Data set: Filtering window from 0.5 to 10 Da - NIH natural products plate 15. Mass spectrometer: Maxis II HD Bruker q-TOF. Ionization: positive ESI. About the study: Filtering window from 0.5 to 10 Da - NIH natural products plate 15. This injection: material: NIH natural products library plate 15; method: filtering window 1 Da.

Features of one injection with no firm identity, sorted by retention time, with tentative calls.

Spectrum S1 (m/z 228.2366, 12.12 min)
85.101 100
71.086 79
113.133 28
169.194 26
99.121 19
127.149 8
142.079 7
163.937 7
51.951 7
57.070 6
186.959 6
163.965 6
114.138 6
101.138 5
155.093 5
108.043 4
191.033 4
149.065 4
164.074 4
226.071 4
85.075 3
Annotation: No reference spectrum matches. No formula scored well.

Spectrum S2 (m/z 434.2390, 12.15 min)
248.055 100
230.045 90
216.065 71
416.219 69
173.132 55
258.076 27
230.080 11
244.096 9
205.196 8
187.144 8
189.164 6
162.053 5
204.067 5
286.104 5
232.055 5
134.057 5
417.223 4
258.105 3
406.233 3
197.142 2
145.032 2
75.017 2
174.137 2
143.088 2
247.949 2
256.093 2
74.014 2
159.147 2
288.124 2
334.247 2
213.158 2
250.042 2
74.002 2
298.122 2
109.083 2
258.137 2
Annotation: Likely formula C27H31NO4 ([M+H]+, ion C27H32NO4+).
Possible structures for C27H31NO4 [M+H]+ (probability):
Ilicicolin H, CC=CC1C(C(=O)c2c(O)ncc(-c3ccc(O)cc3)c2O)C=C(C)C2CCC(C)CC21 (0.50)
CC1CCC2C(C=CC(C)C2(C)C=CC(=O)c2c(O)c(-c3ccc(O)cc3)c[nH]c2=O)C1 (0.08)
not listed (0.42)
Peak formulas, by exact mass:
173.132: C13H17+
189.164: C14H21+
204.067: C11H10NO3+
205.196: C15H25+
216.065: C12H10NO3+
230.045: C12H8NO4+
230.080: C13H12NO3+
244.096: C14H14NO3+
258.076: C14H12NO4+

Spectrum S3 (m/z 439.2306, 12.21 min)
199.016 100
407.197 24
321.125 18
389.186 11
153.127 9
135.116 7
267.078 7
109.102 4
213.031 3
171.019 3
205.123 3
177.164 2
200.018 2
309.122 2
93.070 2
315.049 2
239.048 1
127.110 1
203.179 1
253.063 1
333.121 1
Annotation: Ion formula probably C24H36ClO5+. This scan alone may not settle the call.
Possible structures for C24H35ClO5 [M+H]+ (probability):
COC(C)(C)C(O)CCC(C)=CCCC(C)=CCc1c(O)c(Cl)c(C)c(C=O)c1O (0.41)
not listed (0.59)
Peak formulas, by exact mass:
109.102: C8H13+
135.116: C10H15+
153.127: C10H17O+
199.016: C9H8ClO3+
267.078: C14H16ClO3+
321.125: C18H22ClO3+
389.186: C23H30ClO3+ (CH6O2 lost)
407.197: C23H32ClO4+ (CH4O lost)

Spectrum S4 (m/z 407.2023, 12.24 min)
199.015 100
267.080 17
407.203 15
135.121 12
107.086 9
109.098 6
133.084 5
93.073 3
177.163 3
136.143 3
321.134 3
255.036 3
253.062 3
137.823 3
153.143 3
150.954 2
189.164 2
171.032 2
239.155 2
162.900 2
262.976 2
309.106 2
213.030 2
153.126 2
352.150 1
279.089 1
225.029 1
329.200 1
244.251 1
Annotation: [M+H]+ of C23H31ClO4; a weak lead is Ilicicolin C, CC(=CCc1c(O)c(Cl)c(C)c(C=O)c1O)CCC1(C)C(C)CCC(=O)C1C or something close to it.
Possible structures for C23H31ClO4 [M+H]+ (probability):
Ilicicolin C, CC(=CCc1c(O)c(Cl)c(C)c(C=O)c1O)CCC1(C)C(C)CCC(=O)C1C (0.24)
C=C1CCC(O)C(C)(C)C1CCC(C)=CCc1c(O)c(Cl)c(C)c(C=O)c1O (0.12)
LL-Z1272alpha epoxide, CC(=CCc1c(O)c(Cl)c(C)c(C=O)c1O)CCC=C(C)CCC1OC1(C)C (0.04)
not listed (0.60)
Peak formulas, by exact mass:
107.086: C8H11+
199.015: C9H8ClO3+
267.080: C14H16ClO3+
407.203: precursor

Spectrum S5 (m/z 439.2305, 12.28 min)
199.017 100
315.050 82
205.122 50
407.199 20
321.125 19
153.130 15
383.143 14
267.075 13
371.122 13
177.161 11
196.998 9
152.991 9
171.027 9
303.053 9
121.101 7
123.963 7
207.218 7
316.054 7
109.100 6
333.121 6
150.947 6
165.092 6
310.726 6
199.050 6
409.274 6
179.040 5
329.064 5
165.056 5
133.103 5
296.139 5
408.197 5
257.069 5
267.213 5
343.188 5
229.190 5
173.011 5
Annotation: Ion formula probably C24H36ClO5+. This scan alone may not settle the call.

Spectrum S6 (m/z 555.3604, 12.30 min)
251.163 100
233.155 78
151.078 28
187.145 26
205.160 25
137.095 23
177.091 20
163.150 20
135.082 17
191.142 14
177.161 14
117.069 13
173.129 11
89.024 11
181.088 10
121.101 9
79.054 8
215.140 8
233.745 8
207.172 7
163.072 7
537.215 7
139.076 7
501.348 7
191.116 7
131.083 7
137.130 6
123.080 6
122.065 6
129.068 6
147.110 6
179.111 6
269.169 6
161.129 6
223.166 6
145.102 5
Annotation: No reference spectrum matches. No formula scored well. Fragments with one fitting formula: 145.102 C11H13+, 89.024 C3H5O3+, 79.054 C6H7+.

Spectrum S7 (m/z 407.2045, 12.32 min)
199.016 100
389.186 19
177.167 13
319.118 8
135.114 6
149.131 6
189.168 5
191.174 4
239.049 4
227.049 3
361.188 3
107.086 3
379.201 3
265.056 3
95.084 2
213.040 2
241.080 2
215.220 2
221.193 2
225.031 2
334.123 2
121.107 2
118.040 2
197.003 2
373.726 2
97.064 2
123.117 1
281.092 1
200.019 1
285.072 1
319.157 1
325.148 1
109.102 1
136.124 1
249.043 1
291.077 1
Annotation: Ion formula probably C16H28N6NaO5+. The call may need more than this one scan.

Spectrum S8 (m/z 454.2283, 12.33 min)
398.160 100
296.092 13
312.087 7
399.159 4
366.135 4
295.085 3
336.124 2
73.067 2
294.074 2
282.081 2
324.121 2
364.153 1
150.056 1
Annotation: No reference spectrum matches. Candidate ion formulas, none certain: C26H32NO6+ (score 0.17, explains 80%).

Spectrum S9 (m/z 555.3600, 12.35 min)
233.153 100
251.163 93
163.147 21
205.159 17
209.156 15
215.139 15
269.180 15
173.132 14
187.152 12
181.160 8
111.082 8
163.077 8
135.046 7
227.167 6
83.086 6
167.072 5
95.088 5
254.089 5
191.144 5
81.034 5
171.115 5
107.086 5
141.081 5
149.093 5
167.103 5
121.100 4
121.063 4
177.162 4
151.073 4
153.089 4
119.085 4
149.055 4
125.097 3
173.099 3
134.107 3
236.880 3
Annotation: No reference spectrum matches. No formula scored well. Fragments with one fitting formula: 111.082 C7H11O+, 83.086 C6H11+.

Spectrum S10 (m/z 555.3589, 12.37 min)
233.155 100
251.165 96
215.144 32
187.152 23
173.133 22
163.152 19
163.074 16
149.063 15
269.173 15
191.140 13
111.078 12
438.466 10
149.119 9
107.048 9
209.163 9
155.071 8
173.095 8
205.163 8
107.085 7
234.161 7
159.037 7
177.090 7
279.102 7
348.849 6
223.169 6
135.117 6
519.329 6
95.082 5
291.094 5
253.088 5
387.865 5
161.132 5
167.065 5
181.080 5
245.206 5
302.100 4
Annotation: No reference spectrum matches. No formula scored well. Fragments with one fitting formula: 173.133 C13H17+, 135.117 C10H15+.

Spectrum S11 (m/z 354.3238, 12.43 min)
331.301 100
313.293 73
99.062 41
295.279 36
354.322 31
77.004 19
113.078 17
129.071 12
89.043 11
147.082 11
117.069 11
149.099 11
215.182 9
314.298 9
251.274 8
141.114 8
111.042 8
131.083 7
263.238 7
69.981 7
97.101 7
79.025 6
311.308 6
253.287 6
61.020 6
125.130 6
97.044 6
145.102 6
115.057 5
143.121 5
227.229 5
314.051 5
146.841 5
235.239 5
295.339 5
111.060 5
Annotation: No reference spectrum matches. No formula scored well. Fragments with one fitting formula: 145.102 C11H13+, 129.071 C10H9+, 97.101 C7H13+.

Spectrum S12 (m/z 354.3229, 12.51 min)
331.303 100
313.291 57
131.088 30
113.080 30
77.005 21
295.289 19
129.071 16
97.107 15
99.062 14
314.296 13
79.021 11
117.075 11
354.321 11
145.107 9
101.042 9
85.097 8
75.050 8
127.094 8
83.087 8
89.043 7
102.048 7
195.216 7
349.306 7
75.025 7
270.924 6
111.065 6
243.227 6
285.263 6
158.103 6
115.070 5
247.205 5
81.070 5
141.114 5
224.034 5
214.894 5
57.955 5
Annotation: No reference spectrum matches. No formula scored well. Fragments with one fitting formula: 145.107 C5H13N4O+, 129.071 C10H9+, 83.087 C6H11+.

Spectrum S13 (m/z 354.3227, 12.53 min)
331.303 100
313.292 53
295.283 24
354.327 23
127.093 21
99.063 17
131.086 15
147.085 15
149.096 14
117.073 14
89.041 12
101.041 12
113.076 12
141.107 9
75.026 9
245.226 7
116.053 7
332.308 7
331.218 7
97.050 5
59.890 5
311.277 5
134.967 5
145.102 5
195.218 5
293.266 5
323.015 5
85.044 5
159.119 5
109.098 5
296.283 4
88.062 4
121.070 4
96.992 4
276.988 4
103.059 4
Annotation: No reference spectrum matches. No formula scored well. Fragments with one fitting formula: 145.102 C11H13+, 131.086 C10H11+, 97.050 C3H5N4+.

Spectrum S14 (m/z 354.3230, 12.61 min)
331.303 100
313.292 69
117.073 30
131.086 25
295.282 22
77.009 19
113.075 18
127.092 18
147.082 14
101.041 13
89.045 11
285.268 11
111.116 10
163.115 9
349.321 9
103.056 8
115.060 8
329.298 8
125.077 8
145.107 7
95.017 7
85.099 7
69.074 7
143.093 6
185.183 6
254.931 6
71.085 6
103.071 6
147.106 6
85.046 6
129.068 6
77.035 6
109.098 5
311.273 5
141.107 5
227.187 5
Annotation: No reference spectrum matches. No formula scored well. Fragments with one fitting formula: 131.086 C10H11+, 111.116 C8H15+, 103.056 C8H7+, 71.085 C5H11+.

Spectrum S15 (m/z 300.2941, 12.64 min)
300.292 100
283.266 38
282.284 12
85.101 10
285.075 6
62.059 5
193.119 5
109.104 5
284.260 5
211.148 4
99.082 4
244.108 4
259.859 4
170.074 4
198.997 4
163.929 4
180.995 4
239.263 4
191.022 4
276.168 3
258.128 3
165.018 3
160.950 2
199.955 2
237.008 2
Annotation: The ion is C18H38NO2+. This scan alone may not settle the call.

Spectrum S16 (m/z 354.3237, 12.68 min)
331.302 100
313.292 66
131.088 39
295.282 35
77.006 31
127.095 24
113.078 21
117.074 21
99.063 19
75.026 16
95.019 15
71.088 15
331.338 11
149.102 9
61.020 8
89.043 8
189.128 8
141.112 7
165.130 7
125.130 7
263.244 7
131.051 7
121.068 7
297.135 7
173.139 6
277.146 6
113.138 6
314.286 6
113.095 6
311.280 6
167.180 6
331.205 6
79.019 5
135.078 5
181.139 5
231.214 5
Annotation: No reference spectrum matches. No formula scored well. Fragments with one fitting formula: 173.139 C7H17N4O+, 79.019 C5H3O+.
